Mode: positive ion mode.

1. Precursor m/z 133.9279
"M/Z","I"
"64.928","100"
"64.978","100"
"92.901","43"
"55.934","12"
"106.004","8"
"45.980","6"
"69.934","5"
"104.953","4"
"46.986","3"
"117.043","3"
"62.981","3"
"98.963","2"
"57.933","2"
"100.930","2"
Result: Likely inorganic or metal-containing ion. Eluted at 1131 s.

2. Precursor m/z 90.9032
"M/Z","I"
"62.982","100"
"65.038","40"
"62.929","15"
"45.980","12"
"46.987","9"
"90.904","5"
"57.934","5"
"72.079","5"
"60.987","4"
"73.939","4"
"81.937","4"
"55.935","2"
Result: Likely inorganic or metal-containing ion. Eluted at 1132 s.

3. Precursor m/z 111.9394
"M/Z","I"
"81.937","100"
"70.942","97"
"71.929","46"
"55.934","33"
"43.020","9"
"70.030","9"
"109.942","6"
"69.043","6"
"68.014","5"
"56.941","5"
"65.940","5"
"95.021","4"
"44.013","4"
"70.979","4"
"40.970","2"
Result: Likely inorganic or metal-containing ion. Eluted at 1133 s.

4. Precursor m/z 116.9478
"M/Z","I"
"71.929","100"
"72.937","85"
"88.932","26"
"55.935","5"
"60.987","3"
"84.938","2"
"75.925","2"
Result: Likely inorganic or metal-containing ion. Eluted at 1138 s.

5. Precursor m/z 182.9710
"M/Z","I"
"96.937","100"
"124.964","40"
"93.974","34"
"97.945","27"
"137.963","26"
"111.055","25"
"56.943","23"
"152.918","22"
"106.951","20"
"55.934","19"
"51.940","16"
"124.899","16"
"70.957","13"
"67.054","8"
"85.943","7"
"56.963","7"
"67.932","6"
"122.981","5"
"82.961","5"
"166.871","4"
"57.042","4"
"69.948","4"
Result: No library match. No formula scored well. Eluted at 1138 s.

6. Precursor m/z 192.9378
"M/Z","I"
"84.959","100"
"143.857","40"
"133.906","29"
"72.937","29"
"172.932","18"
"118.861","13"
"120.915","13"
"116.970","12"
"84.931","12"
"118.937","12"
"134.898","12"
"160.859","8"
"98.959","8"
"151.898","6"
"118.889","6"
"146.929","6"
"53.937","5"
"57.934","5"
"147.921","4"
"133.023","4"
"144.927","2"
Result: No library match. No formula scored well. Losses from the precursor: HF to 172.932, C2H2O3 to 118.937. Eluted at 1140 s.

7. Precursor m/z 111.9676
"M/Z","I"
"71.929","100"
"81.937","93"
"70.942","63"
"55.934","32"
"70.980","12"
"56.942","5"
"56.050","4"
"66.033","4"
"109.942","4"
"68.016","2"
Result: Likely inorganic or metal-containing ion. Eluted at 1140 s.

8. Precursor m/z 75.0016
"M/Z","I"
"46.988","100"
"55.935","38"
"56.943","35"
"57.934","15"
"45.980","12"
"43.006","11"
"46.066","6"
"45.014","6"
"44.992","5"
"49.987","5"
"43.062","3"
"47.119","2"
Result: Likely inorganic or metal-containing ion. Eluted at 1142 s.

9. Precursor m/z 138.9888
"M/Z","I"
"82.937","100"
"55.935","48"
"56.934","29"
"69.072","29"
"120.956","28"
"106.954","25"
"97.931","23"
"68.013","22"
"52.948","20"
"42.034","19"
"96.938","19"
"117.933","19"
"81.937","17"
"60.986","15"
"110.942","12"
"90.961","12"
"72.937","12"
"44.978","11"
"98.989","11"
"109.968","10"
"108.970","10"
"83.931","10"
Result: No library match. No formula scored well. By mass alone: 68.013 C3H2NO+. Eluted at 1151 s.

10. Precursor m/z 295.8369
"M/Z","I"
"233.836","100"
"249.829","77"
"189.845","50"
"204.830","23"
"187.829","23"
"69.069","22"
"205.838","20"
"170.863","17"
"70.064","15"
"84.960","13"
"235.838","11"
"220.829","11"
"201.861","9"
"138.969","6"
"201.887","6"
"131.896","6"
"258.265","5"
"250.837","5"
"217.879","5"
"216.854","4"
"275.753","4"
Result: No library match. No formula scored well. Losses from the precursor: CH2O2 to 249.829. By mass alone: 70.064 C4H8N+, 69.069 C5H9+. Eluted at 1167 s.

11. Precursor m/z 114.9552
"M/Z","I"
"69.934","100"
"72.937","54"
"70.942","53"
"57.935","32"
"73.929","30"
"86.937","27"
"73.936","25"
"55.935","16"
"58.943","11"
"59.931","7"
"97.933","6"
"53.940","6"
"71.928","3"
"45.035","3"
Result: Likely inorganic or metal-containing ion. Eluted at 1174 s.

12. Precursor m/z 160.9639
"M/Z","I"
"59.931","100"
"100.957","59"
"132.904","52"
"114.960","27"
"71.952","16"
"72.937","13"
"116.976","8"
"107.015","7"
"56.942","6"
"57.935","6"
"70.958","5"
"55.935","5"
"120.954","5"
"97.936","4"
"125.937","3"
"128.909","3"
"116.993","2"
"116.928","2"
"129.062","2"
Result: Likely inorganic or metal-containing ion. Eluted at 1190 s.

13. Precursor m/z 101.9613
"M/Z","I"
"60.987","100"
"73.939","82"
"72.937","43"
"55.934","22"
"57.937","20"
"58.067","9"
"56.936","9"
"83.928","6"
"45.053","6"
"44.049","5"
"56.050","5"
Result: Likely inorganic or metal-containing ion. Eluted at 1197 s.

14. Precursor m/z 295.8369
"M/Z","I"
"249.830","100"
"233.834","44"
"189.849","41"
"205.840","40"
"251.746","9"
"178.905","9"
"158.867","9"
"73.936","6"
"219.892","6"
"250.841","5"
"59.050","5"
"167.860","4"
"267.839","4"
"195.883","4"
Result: Likely inorganic or metal-containing ion. Eluted at 1201 s.

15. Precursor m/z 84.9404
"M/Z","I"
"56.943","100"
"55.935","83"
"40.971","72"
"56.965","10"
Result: Likely inorganic or metal-containing ion. Eluted at 1207 s.

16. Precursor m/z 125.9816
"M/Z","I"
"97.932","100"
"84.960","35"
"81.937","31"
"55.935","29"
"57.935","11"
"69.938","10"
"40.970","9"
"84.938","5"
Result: Likely inorganic or metal-containing ion. Eluted at 1221 s.

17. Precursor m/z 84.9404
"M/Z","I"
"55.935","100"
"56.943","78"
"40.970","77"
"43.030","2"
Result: Likely inorganic or metal-containing ion. Eluted at 1228 s.

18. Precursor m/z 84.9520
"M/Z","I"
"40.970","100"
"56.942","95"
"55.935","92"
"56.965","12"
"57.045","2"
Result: Likely inorganic or metal-containing ion. Eluted at 1236 s.

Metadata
Organism: Homo sapiens
Instrument: 6545 Q-TOF LC/MS
This injection: dose: 5 uL injection; method: reversed-phase LC
Dataset: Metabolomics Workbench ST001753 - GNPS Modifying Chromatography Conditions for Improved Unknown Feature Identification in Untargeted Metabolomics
Keywords: GNPS
MassIVE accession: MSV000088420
